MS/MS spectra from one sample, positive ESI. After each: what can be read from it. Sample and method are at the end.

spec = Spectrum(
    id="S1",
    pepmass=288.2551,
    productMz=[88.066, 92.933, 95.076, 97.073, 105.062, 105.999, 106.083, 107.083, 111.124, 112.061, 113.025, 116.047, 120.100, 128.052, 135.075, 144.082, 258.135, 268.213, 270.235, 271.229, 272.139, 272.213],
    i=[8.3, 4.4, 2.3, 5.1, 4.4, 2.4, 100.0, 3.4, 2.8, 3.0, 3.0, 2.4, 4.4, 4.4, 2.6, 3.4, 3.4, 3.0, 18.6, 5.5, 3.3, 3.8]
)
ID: Ion formula probably C16H34NO3+. This scan alone may not settle the call. Much of the strong signal is not assigned to this ion. Elutes at 1183 s.

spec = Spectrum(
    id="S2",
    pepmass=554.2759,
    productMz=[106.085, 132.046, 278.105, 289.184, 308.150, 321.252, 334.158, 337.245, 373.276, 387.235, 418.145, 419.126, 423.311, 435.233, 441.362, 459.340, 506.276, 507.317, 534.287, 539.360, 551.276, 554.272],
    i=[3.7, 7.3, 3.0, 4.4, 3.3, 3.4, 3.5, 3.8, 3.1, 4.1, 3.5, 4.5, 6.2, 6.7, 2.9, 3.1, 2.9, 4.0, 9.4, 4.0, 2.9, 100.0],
    ann=["C4H12NO2+", "C8H6NO+", "C15H12N5O+", "C10H26N4NaO4+", "", "", "", "", "", "", "C20H21N5NaO4+ loss of C10H16", "", "", "", "", "", "", "", "", "", "", "precursor"]
)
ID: Ion formula probably C30H37N5NaO4+. This ion alone may not settle the call. Elutes at 1184 s.

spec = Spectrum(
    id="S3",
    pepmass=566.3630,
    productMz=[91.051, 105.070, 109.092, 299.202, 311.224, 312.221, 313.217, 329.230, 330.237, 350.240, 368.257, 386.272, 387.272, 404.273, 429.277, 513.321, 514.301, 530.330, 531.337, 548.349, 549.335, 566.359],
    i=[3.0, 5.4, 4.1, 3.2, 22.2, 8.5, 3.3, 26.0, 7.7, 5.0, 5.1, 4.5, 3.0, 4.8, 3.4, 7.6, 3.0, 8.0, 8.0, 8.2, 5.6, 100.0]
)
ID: Neutral losses: NH3 to 549.335, H2O to 548.349. No confident formula. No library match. Elutes at 1187 s.

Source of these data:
Organisms in the study include: Salinispora, Pseudomonas stutzeri, Pseudomonas plecoglossicida, Bacillus velezensis
Instrument: micrOTOF-Q II
Preparation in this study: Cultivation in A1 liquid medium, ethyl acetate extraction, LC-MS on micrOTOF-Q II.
Medium: A1 liquid medium
Material: culture extract
Extract: ethyl acetate
Project: Dataset Creation from GNPS Molcular Networking - LOTE03
Tags: Marine, Bacteria
